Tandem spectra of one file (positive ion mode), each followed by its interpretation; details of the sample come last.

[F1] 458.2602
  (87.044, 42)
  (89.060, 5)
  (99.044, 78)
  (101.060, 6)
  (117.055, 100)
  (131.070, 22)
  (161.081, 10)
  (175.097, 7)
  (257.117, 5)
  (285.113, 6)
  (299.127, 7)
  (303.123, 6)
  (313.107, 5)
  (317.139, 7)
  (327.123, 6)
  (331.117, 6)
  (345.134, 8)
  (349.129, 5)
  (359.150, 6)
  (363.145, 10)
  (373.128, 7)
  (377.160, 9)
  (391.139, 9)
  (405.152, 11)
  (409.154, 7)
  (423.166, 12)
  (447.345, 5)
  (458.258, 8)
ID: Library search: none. No confident formula. Small ions: 161.081 C7H13O4+, 131.070 C6H11O3+, 117.055 C5H9O3+, 99.044 C5H7O2+, 87.044 C4H7O2+. Retention 5.6 min.

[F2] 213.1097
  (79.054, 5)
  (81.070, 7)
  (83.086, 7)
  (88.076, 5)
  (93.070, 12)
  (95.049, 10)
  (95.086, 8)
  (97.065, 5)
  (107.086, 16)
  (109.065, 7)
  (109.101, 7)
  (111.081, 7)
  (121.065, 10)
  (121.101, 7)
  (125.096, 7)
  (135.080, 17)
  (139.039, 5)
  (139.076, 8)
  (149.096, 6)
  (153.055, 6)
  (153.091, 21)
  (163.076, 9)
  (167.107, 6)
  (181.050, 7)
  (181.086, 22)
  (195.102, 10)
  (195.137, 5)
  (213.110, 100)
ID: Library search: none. No confident formula. Small ions: 153.055 C8H9O3+, 139.039 C7H7O3+, 88.076 C4H10NO+, 83.086 C6H11+. Retention 5.6 min.

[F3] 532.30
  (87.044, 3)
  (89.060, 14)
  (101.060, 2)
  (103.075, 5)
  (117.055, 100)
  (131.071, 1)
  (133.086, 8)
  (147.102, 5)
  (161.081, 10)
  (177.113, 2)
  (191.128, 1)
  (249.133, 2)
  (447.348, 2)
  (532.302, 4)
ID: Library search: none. No confident formula. Small ions: 161.081 C7H13O4+, 147.102 C7H15O3+, 133.086 C6H13O3+, 117.055 C5H9O3+, 89.060 C4H9O2+. Retention 5.6 min.

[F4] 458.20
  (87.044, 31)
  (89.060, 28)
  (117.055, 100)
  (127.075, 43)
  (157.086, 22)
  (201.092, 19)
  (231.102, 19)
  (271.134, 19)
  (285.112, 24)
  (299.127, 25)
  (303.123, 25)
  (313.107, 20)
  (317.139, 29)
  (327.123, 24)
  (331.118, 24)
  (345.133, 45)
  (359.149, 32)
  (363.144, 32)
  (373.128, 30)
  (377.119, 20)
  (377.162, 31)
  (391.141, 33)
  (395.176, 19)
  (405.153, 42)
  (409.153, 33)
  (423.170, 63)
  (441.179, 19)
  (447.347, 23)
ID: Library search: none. No confident formula. Small ions: 157.086 C8H13O3+, 127.075 C7H11O2+, 117.055 C5H9O3+, 89.060 C4H9O2+, 87.044 C4H7O2+. Commonly read as 89.060 (polyethylene glycol unit), though other structures fit. Retention 5.5 min.

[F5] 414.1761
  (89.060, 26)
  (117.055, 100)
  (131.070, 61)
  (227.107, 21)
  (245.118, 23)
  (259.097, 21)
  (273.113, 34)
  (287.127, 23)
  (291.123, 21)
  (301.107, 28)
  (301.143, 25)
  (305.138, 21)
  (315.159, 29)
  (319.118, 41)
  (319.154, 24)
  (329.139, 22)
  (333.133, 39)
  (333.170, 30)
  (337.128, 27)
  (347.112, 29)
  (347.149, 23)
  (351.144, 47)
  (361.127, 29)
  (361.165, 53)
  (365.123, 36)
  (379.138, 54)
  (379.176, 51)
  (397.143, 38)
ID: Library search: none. No confident formula. Small ions: 131.070 C6H11O3+, 117.055 C5H9O3+, 89.060 C4H9O2+. Commonly read as 89.060 (polyethylene glycol unit), though other structures fit. Retention 5.6 min.

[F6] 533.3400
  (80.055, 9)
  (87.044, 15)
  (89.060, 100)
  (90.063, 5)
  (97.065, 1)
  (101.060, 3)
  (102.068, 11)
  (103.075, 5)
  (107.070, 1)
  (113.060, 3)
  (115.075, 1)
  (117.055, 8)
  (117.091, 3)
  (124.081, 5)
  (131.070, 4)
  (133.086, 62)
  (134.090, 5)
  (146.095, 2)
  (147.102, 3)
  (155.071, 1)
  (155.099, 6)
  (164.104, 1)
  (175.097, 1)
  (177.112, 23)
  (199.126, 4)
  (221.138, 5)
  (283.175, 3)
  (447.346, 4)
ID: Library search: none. No confident formula. Small ions: 133.086 C6H13O3+, 117.055 C5H9O3+, 89.060 C4H9O2+, 87.044 C4H7O2+. Commonly read as 133.086 (polyethylene glycol unit), 89.060 (polyethylene glycol unit), though other structures fit. Retention 5.6 min.

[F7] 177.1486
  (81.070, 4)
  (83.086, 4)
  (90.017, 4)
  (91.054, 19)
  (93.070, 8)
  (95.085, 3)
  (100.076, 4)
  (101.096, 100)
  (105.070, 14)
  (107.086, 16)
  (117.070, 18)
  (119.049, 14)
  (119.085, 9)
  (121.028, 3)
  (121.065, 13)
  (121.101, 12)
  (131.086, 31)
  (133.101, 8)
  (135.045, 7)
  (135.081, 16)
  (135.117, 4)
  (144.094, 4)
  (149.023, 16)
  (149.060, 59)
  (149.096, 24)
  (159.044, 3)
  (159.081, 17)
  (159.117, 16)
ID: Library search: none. No confident formula. Small ions: 101.096 C6H13O+. Retention 5.6 min.

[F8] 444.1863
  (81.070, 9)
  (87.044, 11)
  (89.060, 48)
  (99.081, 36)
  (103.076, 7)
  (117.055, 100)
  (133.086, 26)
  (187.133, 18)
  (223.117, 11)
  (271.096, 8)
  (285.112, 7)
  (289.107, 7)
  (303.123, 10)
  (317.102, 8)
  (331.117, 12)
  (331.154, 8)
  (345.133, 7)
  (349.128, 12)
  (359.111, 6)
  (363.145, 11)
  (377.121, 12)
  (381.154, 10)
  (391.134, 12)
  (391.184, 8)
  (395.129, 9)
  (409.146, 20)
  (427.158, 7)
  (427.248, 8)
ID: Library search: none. No confident formula. Small ions: 133.086 C6H13O3+, 117.055 C5H9O3+, 99.081 C6H11O+, 89.060 C4H9O2+, 87.044 C4H7O2+. Commonly read as 133.086 (polyethylene glycol unit), 89.060 (polyethylene glycol unit), though other structures fit. Retention 5.5 min.

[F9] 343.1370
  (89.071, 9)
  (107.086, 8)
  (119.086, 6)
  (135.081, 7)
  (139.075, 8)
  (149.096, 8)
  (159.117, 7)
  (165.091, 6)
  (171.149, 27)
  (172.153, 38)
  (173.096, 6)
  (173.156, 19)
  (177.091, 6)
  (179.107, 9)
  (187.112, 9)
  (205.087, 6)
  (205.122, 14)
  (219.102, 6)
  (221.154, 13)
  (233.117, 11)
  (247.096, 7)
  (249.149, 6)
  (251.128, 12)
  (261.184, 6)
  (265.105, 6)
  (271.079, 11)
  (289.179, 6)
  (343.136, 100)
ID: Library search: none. No confident formula. Small ions: 159.117 C12H15+, 149.096 C10H13O+, 135.081 C9H11O+, 107.086 C8H11+, 89.071 C3H9N2O+. Retention 5.5 min.

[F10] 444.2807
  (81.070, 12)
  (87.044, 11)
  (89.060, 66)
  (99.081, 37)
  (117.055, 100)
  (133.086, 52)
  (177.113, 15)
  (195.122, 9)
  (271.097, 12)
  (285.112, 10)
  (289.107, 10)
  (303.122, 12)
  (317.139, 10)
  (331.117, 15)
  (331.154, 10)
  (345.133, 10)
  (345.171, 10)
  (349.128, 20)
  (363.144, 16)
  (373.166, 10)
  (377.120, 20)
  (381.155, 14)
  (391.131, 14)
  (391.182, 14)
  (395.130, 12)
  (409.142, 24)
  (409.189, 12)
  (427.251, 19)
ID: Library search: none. No confident formula. Small ions: 133.086 C6H13O3+, 117.055 C5H9O3+, 99.081 C6H11O+, 89.060 C4H9O2+, 81.070 C6H9+. Commonly read as 133.086 (polyethylene glycol unit), 89.060 (polyethylene glycol unit), though other structures fit. Retention 5.6 min.

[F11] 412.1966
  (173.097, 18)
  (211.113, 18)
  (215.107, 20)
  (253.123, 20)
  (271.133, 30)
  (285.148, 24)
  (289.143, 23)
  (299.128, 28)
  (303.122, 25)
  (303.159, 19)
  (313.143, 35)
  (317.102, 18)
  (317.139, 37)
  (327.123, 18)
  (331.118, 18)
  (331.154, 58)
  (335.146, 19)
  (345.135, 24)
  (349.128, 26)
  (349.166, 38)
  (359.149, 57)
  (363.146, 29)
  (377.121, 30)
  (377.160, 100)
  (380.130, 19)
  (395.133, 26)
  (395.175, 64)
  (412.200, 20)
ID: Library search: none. No confident formula. Retention 5.5 min.

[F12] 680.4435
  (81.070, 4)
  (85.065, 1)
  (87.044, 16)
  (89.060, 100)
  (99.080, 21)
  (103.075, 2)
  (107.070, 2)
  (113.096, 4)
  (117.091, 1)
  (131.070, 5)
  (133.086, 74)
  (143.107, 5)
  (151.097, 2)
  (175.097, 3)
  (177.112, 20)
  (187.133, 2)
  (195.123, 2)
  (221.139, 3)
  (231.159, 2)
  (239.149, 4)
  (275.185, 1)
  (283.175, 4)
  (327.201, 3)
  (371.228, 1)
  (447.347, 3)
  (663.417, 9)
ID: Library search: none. No confident formula. Small ions: 133.086 C6H13O3+, 131.070 C6H11O3+, 99.080 C6H11O+, 89.060 C4H9O2+, 87.044 C4H7O2+. Commonly read as 133.086 (polyethylene glycol unit), 89.060 (polyethylene glycol unit), though other structures fit. Retention 5.6 min.

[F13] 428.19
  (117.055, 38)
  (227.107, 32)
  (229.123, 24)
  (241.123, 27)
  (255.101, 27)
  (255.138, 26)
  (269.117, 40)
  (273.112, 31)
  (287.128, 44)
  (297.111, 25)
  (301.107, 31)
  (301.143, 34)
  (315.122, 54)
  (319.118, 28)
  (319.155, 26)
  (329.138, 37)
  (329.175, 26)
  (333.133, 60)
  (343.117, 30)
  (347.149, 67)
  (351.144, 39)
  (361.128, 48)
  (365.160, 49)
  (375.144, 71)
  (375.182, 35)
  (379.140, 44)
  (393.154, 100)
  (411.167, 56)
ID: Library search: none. No confident formula. Small ions: 117.055 C5H9O3+. Retention 5.6 min.

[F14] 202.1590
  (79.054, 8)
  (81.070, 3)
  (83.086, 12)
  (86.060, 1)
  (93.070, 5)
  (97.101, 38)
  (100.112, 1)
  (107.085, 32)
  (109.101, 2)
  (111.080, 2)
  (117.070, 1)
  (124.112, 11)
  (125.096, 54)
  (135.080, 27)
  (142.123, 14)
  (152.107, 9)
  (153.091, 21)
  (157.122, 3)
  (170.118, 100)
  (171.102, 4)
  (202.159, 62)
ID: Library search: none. No confident formula. Small ions: 124.112 C8H14N+, 107.085 C8H11+, 97.101 C7H13+, 83.086 C6H11+, 79.054 C6H7+. Retention 5.5 min.

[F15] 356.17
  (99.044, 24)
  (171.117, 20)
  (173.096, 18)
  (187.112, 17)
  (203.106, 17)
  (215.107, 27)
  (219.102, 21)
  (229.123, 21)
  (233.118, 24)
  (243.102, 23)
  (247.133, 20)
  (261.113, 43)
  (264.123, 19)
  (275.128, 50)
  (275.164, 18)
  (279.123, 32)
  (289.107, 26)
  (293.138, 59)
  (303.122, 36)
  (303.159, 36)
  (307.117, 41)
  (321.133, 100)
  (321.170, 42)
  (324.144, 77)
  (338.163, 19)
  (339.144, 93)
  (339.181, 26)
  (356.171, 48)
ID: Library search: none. No confident formula. Small ions: 99.044 C5H7O2+. Retention 5.6 min.

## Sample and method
Source given for the study: environmental samples
Instrument: Q Exactive
Material: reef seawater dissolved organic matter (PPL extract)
Setting: coral reef, Moorea
Extract: solid-phase extraction (PPL)
Data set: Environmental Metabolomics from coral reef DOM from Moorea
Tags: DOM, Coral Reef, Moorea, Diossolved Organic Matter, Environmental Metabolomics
